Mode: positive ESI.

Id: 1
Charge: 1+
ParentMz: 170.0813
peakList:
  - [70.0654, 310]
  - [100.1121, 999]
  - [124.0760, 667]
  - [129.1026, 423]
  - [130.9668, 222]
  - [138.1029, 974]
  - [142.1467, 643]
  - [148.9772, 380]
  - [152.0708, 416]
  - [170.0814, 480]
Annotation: The ion is C8H12NO3+. tR 0.6 min.

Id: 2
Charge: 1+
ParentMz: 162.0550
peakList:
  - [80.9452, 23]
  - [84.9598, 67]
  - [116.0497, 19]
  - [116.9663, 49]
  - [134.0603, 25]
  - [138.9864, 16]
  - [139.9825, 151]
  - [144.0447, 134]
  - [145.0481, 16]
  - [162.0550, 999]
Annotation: Ion C9H8NO2+, likely [M+H]+ of C9H7NO2; structure open. tR 0.8 min.

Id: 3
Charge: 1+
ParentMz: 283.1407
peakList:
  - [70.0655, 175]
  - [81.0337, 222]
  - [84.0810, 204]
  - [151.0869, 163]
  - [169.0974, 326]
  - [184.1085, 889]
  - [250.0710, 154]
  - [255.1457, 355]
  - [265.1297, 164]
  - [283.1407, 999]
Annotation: Ion formula probably C12H19N4O4+. tR 0.7 min.
Peak assignments: 283.1407: precursor | 265.1297: C12H17N4O3+ loss of H2O | 255.1457: C11H19N4O3+ loss of CO | 184.1085: C8H14N3O2+ loss of C4H5NO2 | 169.0974: C8H13N2O2+ | 151.0869: C8H11N2O+ | 84.0810: C5H10N+ | 81.0337: C5H5O+ | 70.0655: C4H8N+
Ranked candidates for C12H18N4O4 [M+H]+: CC(C(C)N1CC(=O)NC(=O)C1)N1CC(=O)NC(=O)C1 (38%) | not listed (62%)

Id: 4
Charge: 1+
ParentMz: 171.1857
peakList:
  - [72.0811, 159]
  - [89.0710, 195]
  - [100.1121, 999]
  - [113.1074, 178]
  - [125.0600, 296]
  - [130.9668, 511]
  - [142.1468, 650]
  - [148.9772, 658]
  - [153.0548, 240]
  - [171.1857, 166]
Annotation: Ion C10H23N2+, likely [M+H]+ of C10H22N2; structure open. Much of the strong signal is not assigned to this ion. tR 0.7 min.

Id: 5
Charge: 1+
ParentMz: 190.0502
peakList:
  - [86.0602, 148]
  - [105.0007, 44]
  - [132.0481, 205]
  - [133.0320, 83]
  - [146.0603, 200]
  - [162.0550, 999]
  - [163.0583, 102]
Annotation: Tentatively Kynurenic acid, O=C(O)c1cc(=O)c2ccccc2[nH]1 (C10H7NO3, [M+H]+). Class: Quinolines and derivatives. tR 0.8 min.
Peak assignments: 162.0550: C9H8NO2+ loss of CO | 146.0603: C9H8NO+ loss of CO2
Ranked candidates for C10H7NO3 [M+H]+: Kynurenic acid, O=C(O)c1cc(=O)c2ccccc2[nH]1 (56%) | 8-hydroxy-2-quinolinecarboxylic acid, O=C(O)c1ccc2cccc(O)c2n1 (5%) | not listed (39%)

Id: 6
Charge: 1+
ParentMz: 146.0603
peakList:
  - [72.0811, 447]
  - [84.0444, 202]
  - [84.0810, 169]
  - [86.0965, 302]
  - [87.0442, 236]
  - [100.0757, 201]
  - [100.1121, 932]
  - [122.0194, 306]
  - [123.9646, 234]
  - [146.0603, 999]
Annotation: The ion is C9H8NO+. A better scan would help confirm this. Much of the strong signal is not assigned to this ion. tR 0.8 min.

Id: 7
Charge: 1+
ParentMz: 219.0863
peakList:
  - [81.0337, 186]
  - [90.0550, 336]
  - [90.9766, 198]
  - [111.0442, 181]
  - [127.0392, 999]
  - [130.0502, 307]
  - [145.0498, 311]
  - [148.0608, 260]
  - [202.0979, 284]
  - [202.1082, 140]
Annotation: Ion formula probably C9H15O6+. tR 0.7 min.

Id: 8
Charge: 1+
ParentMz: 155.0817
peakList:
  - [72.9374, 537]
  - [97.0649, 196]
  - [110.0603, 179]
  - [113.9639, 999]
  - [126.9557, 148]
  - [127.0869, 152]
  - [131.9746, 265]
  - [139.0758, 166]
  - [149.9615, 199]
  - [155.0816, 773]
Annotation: Ion C7H11N2O2+, likely [M+H]+ of C7H10N2O2; structure open. Much of the strong signal is not assigned to this ion. tR 0.8 min.

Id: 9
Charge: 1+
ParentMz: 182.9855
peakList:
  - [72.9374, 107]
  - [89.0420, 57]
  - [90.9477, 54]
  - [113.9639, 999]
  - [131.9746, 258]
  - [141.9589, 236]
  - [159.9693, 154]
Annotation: Likely inorganic or metal-containing ion. tR 0.7 min.

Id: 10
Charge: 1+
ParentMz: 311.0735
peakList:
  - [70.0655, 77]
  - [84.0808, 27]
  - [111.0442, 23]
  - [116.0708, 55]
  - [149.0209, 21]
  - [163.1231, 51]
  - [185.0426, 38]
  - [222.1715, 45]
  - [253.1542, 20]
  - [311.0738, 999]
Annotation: Mass differences fit C6H10O5 to 149.0209. Small ions: 116.0708 C5H10NO2+, 111.0442 C6H7O2+, 84.0808 C5H10N+, 70.0655 C4H8N+. Commonly read as 84.0808 (lysine or pipecolate immonium), 70.0655 (proline immonium), though other structures fit. No confident formula. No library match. tR 0.6 min.

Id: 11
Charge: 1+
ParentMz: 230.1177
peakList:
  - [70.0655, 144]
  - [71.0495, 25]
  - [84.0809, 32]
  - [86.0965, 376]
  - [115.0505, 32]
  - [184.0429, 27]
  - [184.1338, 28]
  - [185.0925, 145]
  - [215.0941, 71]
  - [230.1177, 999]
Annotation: The ion is C14H16NO2+. tR 0.6 min.

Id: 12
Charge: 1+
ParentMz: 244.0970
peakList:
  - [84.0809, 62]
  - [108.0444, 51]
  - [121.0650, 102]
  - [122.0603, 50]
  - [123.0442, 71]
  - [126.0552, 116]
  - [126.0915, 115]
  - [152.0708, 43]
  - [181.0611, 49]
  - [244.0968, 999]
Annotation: The ion is C14H14NO3+. A better scan would help confirm this. tR 0.8 min.

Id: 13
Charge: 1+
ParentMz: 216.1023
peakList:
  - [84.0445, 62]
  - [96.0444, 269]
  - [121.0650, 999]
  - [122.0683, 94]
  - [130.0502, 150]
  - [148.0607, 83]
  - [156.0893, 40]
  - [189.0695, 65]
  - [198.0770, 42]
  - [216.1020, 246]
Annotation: Ion formula probably C13H14NO2+. tR 0.7 min.
Peak assignments: 216.1020: precursor | 121.0650: C8H9O+ loss of C5H5NO | 96.0444: C5H6NO+ | 84.0445: C4H6NO+

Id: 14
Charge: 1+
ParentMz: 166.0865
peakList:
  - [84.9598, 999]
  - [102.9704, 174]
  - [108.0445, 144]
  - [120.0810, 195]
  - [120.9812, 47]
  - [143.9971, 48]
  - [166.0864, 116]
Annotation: The ion is C9H12NO2+. Much of the strong signal is not assigned to this ion. tR 0.7 min.

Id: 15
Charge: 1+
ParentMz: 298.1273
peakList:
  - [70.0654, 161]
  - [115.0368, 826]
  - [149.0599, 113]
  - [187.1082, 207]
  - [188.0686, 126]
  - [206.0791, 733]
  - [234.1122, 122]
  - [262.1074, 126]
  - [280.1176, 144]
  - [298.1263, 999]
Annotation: Mass differences fit H2O to 280.1176, 2 H2O to 262.1074, CH2O2 + H2O to 234.1122. Small ions: 70.0654 C4H8N+. Commonly read as 70.0654 (proline immonium), though other structures fit. No confident formula. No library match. tR 0.6 min.

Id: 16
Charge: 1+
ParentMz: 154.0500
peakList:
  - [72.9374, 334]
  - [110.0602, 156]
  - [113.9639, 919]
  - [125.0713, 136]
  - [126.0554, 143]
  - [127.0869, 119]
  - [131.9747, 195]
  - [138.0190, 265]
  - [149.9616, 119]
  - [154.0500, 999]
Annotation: Ion C7H8NO3+, likely [M+H]+ of C7H7NO3; structure open. tR 0.7 min.

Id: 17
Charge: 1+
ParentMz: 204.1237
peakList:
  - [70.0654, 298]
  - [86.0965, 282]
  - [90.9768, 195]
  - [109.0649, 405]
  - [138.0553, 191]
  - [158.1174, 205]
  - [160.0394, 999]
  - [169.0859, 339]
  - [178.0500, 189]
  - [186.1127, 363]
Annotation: Ion formula probably C9H18NO4+. tR 0.8 min.
Peak assignments: 186.1127: C9H16NO3+ loss of H2O | 169.0859: C9H13O3+ loss of H2O + NH3 | 158.1174: C8H16NO2+ loss of CH2O2 | 138.0553: C7H8NO2+ loss of C2H10O2 | 109.0649: C7H9O+ loss of C2H9NO3 | 86.0965: C5H12N+ | 70.0654: C4H8N+

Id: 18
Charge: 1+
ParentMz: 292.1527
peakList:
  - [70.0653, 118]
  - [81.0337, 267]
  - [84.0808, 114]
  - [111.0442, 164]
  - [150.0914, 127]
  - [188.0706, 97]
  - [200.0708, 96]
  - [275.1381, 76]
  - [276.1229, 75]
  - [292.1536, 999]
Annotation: Small ions: 150.0914 C9H12NO+, 111.0442 C6H7O2+, 84.0808 C5H10N+, 81.0337 C5H5O+, 70.0653 C4H8N+. Commonly read as 84.0808 (lysine or pipecolate immonium), 70.0653 (proline immonium), though other structures fit. No confident formula. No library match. tR 0.7 min.

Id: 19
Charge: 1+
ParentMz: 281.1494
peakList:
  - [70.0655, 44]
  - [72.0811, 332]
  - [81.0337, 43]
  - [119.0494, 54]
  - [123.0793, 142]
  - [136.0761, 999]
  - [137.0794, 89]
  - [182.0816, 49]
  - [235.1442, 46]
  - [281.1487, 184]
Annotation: [M+H]+ of C14H20N2O4; a weak lead is Val-Tyr, CC(C)C(N)C(=O)NC(Cc1ccc(O)cc1)C(=O)O or something close to it. Class: Carboxylic acids and derivatives. tR 0.6 min.
Peak assignments: 281.1487: precursor | 235.1442: C13H19N2O2+ loss of CH2O2 | 182.0816: C9H12NO3+ loss of C5H9NO | 136.0761: C8H10NO+ | 119.0494: C8H7O+ | 81.0337: C5H5O+ | 72.0811: C4H10N+ | 70.0655: C4H8N+
Ranked candidates for C14H20N2O4 [M+H]+: Val-Tyr, CC(C)C(N)C(=O)NC(Cc1ccc(O)cc1)C(=O)O (21%) | Tyrosyl-Valine, CC(C)C(NC(=O)C(N)Cc1ccc(O)cc1)C(=O)O (5%) | not listed (74%)

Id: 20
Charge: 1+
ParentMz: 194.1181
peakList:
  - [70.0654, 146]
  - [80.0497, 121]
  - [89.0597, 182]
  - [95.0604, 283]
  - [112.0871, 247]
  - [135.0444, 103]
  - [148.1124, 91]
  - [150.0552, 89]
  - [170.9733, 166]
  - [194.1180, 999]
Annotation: The ion is C11H16NO2+. A better scan would help confirm this. tR 0.7 min.

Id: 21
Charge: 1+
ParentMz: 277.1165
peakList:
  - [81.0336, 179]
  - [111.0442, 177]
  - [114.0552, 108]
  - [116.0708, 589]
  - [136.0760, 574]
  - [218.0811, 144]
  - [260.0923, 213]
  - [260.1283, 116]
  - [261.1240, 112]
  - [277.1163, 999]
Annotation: Ion formula probably C12H18N2NaO4+. A better scan would help confirm this. tR 0.6 min.
Peak assignments: 277.1163: precursor | 218.0811: C12H12NO3+ loss of H6NNaO | 136.0760: C8H10NO+ | 116.0708: C5H10NO2+ | 114.0552: C5H8NO2+ | 111.0442: C6H7O2+ | 81.0336: C5H5O+

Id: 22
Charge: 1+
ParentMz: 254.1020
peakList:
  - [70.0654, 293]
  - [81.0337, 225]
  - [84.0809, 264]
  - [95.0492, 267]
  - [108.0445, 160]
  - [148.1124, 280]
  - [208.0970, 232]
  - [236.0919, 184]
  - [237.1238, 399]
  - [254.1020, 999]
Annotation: The ion is C12H16NO5+. tR 0.7 min.
Peak assignments: 254.1020: precursor | 236.0919: C12H14NO4+ loss of H2O | 208.0970: C11H14NO3+ loss of CH2O2 | 148.1124: C10H14N+ | 108.0445: C6H6NO+ | 95.0492: C6H7O+ | 84.0809: C5H10N+ | 81.0337: C5H5O+ | 70.0654: C4H8N+

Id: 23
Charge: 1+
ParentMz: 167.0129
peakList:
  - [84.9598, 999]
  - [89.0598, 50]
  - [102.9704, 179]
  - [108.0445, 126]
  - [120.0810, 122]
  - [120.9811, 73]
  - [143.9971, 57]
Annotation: Probably not a sample metabolite as such: calcium adduct ion, CaC5H7N2O2+. tR 0.7 min.

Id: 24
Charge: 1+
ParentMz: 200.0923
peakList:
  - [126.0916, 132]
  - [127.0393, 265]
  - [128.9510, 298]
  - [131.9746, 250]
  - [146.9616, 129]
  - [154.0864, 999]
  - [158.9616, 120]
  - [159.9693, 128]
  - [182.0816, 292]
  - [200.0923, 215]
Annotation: Ion formula probably C9H14NO4+. Class: Carboxylic acids and derivatives. tR 0.7 min.
Peak assignments: 200.0923: precursor | 182.0816: C9H12NO3+ loss of H2O | 154.0864: C8H12NO2+ loss of CH2O2 | 127.0393: C6H7O3+ loss of C3H7NO | 126.0916: C7H12NO+ loss of C2H2O3

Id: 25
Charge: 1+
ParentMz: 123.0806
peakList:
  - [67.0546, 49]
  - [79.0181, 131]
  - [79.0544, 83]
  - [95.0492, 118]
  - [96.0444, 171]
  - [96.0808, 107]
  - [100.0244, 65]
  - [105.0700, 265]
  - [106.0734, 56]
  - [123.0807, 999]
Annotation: Ion C8H11O+, likely [M+H]+ of C8H10O; structure open. tR 0.7 min.
Peak assignments: 123.0807: precursor | 105.0700: C8H9+ loss of H2O | 95.0492: C6H7O+ loss of C2H4 | 79.0544: C6H7+ loss of C2H4O | 79.0181: C5H3O+ loss of C3H8 | 67.0546: C5H7+ loss of C3H4O
Ranked candidates for C8H10O [M+H]+: 1-Phenylethanol, CC(O)c1ccccc1 (12%) | 2-Phenylethanol, OCCc1ccccc1 (5%) | 2-Methylbenzyl alcohol, Cc1ccccc1CO (5%) | not listed (78%)

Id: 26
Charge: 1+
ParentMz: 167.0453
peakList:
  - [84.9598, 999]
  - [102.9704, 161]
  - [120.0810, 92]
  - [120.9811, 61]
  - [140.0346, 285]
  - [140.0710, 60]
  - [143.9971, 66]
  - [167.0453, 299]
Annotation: Ion C7H7N2O3+, likely [M+H]+ of C7H6N2O3; structure open. Much of the strong signal is not assigned to this ion. tR 0.8 min.

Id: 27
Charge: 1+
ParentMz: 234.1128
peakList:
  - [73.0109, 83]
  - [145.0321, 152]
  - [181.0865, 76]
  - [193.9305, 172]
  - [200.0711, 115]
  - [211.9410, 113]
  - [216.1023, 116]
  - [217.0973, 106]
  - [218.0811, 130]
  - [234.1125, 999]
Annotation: Ion formula probably C13H16NO3+. tR 0.8 min.
Peak assignments: 234.1125: precursor | 218.0811: C12H12NO3+ loss of CH4 | 216.1023: C13H14NO2+ loss of H2O | 200.0711: C12H10NO2+ loss of CH6O | 181.0865: C10H13O3+ loss of C3H3N

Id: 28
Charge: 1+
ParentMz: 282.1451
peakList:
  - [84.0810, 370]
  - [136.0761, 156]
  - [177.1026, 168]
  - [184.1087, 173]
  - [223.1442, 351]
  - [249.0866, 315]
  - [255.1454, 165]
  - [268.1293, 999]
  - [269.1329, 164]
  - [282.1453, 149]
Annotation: Ion formula probably C13H20N3O4+. The call may need more than this one scan. tR 0.7 min.
Peak assignments: 282.1453: precursor | 268.1293: C12H18N3O4+ loss of CH2 | 223.1442: C12H19N2O2+ loss of CHNO2 | 184.1087: C8H14N3O2+ loss of C5H6O2 | 177.1026: C10H13N2O+ | 136.0761: C8H10NO+ | 84.0810: C5H10N+
Ranked candidates for C13H19N3O4 [M+H]+: CC(C)CC1NC(=O)N(CC(=O)N2CCCC2=O)C1=O (in silico) (10%) | not listed (90%)

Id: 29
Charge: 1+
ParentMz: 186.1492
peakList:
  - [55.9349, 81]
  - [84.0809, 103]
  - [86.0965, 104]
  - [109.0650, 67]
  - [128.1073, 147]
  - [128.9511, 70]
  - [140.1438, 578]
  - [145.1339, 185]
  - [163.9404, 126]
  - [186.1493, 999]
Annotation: Ion C10H20NO2+, likely [M+H]+ of C10H19NO2; structure open. tR 0.8 min.
Peak assignments: 186.1493: precursor | 140.1438: C9H18N+ loss of CH2O2 | 128.1073: C7H14NO+ loss of C3H6O | 109.0650: C7H9O+ loss of C3H11NO | 86.0965: C5H12N+ | 84.0809: C5H10N+

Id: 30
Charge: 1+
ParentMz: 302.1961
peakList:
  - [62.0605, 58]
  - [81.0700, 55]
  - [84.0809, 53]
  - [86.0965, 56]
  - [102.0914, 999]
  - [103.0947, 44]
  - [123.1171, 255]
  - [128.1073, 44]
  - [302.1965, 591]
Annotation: Tentatively CC1(C)CC(OC(=O)CCC(=O)O)CC(C)(C)N1CCO (C15H27NO5, [M+H]+). tR 0.7 min.
Peak assignments: 302.1965: precursor | 128.1073: C7H14NO+ | 123.1171: C9H15+ | 102.0914: C5H12NO+ | 86.0965: C5H12N+ | 84.0809: C5H10N+ | 81.0700: C6H9+ | 62.0605: C2H8NO+
Ranked candidates for C15H27NO5 [M+H]+: CC1(C)CC(OC(=O)CCC(=O)O)CC(C)(C)N1CCO (65%) | CC1(C)CC(O)CC(C)(C)N1CCOC(=O)CCC(=O)O (5%) | CCON1C(C)(C)CC(OC(=O)CCC(=O)O)CC1(C)C (4%) | CC(O)N1C(C)(C)CC(OC(=O)CCC(=O)O)CC1(C)C (3%) | not listed (23%)

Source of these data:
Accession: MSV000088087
